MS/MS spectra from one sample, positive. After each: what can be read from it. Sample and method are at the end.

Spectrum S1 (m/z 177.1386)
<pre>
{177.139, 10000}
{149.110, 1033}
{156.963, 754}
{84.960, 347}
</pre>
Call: Composition C11H17N2+; not identified further. May be an in-source fragment. Retention time: 205 s.

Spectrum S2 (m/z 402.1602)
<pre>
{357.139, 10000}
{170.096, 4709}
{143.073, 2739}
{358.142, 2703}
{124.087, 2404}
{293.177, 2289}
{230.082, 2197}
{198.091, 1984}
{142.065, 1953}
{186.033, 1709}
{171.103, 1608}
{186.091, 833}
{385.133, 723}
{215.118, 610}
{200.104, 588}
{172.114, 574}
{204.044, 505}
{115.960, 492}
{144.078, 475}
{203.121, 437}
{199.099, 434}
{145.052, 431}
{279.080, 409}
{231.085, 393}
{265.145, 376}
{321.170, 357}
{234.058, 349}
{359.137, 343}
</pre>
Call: Neutral losses: CH3NO to 357.139. By mass alone: 142.065 C10H8N+, 124.087 C6H10N3+. Retention time: 207 s.

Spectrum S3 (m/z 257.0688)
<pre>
{84.045, 10000} C4H6NO+ (C7H8ClNO2 lost)
{128.027, 4414} C6H7ClN+ (C5H7NO3 lost)
{240.041, 1913} C11H11ClNO3+ (NH3 lost)
{130.049, 1802} C5H8NO3+ (C6H6ClN lost)
{130.024, 731}
{193.054, 719}
{154.005, 655} C7H5ClNO+ (C4H9NO2 lost)
{93.057, 625}
{194.035, 527}
{131.002, 486}
{85.048, 481}
{242.043, 304}
{126.011, 302}
{129.028, 290}
{156.002, 228}
{158.926, 226}
{140.917, 214}
{98.976, 212}
{102.055, 180}
{149.014, 172}
{211.065, 170}
{158.082, 164}
{241.049, 156}
</pre>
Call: [M+H]+ of C11H13ClN2O3; a weak lead is 2-amino-5-(2-chloroanilino)-5-oxopentanoic acid, NC(CCC(=O)Nc1ccccc1Cl)C(=O)O or something close to it. Class: Carboxylic acids and derivatives. Retention time: 211 s.
Candidates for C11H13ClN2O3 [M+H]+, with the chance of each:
2-amino-5-(4-chloroanilino)-5-oxopentanoic acid, NC(CCC(=O)Nc1ccc(Cl)cc1)C(=O)O 26%
2-amino-5-(3-chloroanilino)-5-oxopentanoic acid, NC(CCC(=O)Nc1cccc(Cl)c1)C(=O)O (in silico) 6%
2-amino-5-(2-chloroanilino)-5-oxopentanoic acid, NC(CCC(=O)Nc1ccccc1Cl)C(=O)O 5%
something else 63%

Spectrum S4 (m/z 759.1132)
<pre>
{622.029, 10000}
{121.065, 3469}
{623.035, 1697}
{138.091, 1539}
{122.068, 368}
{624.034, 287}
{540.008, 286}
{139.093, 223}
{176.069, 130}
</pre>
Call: By mass alone: 138.091 C8H12NO+, 121.065 C8H9O+. Retention time: 24 s.

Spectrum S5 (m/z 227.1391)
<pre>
{227.140, 10000} precursor
{141.102, 1080} C7H13N2O+ (C4H6O2 lost)
{209.128, 951} C11H17N2O2+ (H2O lost)
{180.031, 529}
{124.075, 462} C7H10NO+ (C4H9NO2 lost)
{87.046, 446}
{192.101, 432}
{106.065, 266} C7H8N+ (C4H11NO3 lost)
{166.077, 263}
{198.045, 250}
{107.050, 231}
{96.081, 220} C6H10N+ (C5H9NO3 lost)
{94.071, 207}
</pre>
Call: Ion C11H19N2O3+, likely [M+H]+ of C11H18N2O3; structure open. Retention time: 32 s.

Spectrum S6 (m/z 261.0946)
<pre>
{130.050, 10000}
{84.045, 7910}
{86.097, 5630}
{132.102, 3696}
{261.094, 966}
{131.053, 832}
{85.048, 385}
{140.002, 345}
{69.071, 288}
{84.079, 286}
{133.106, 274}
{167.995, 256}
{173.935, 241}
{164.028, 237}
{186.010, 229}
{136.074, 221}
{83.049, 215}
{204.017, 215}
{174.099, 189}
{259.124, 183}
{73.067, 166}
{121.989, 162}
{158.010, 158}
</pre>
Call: By mass alone: 130.050 C5H8NO3+, 86.097 C5H12N+, 84.045 C4H6NO+. Possible markers: 86.097 (leucine or isoleucine immonium), 84.045 (glutamate or glutamine fragment). Retention time: 21 s.

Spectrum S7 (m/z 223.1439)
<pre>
{137.108, 10000} C8H13N2+ (C4H6O2 lost)
{223.145, 3818} precursor
{163.121, 1788}
{122.085, 1216}
{119.060, 1088} C7H7N2+ (C5H12O2 lost)
{133.075, 1009} C8H9N2+ (C4H10O2 lost)
{93.070, 723} C7H9+ (C5H10N2O2 lost)
{144.083, 684}
{177.141, 639}
{147.052, 583}
{110.098, 577}
{164.127, 577}
{179.118, 561} C10H15N2O+ (C2H4O lost)
{183.078, 538}
{138.106, 527}
{121.077, 493}
{135.004, 482}
{109.076, 443} C6H9N2+ (C6H10O2 lost)
{93.045, 437} C5H5N2+ (C7H14O2 lost)
{208.123, 437}
{189.011, 432}
</pre>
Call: Tentative composition C12H19N2O2+. This spectrum alone may not be enough to confirm it. Retention time: 196 s.

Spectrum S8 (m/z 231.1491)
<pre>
{231.150, 10000} precursor
{185.107, 2092} C12H13N2+ (C2H6O lost)
{213.138, 1648} C14H17N2+ (H2O lost)
{98.974, 1099}
{110.974, 1055}
{135.092, 564} C8H11N2+ (C6H8O lost)
{161.108, 487} C10H13N2+ (C4H6O lost)
{173.114, 463}
{148.095, 458}
{162.067, 430}
{112.989, 425}
</pre>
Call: Ion C14H19N2O+, likely [M+H]+ of C14H18N2O; structure open. Retention time: 210 s.

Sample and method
Source given for the study: food metagenome
MS platform: maXis
Preparation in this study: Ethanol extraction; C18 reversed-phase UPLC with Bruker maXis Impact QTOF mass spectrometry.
Extract: ethanol
Material: food
Method: C18 RP-UPLC, Bruker maXis Impact QTOF
Title: ONR - Human Diet - QTOF
Keywords: food
Repository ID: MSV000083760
